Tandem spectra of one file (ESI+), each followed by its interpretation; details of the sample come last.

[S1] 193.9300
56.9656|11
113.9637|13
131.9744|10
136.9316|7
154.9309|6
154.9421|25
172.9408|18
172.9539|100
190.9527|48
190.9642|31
Reads as inorganic or metal-containing ion. RT 44 s.

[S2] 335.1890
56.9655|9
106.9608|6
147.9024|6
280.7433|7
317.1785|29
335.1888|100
Neutral losses: H2O to 317.1785. Formula candidates: C19H28ClN2O+ (34% of fragment height). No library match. RT 379 s.

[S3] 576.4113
57.0708|39 C4H9+
87.0446|14 C4H7O2+
89.0602|100 C4H9O2+
121.0646|29 C8H9O+
133.0859|50 C6H13O3+
147.0806|13 C10H11O+
165.0909|15 C10H13O2+
177.1123|13 C8H17O4+
233.1897|26 C16H25O+
277.2166|36 C18H29O2+
Tentatively Anapoe-X-114, CC(C)(C)CC(C)(C)c1ccc(OCCOCCOCCOCCOCCOCCOCCOCCO)cc1 (C30H54O9, [M+NH4]+). RT 387 s.
Structure candidates for C30H54O9 [M+NH4]+, most likely first: Anapoe-X-114, CC(C)(C)CC(C)(C)c1ccc(OCCOCCOCCOCCOCCOCCOCCOCCO)cc1 (0.53) | CCCCCCCCc1ccc(OCCOCCOCCOCCOCCOCCOCCOCCO)cc1 (0.11) | other (0.36)

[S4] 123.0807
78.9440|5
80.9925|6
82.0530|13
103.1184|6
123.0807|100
Best ion formula, uncertain: C8H11O+. RT 634 s.

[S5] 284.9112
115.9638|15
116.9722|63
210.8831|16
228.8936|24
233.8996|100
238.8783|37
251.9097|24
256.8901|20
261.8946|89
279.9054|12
Reads as inorganic or metal-containing ion. RT 715 s.

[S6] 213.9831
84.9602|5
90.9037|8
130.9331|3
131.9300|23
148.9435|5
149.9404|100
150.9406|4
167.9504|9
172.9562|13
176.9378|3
Reads as inorganic or metal-containing ion. RT 717 s.

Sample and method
Instrument: Q Exactive
Extract: methanol-water methanol-water (1:1)
Method: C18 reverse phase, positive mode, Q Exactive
Run type: medium control
Strain: Sprague Dawley
Project: ONR Primary - Stool and Plasma
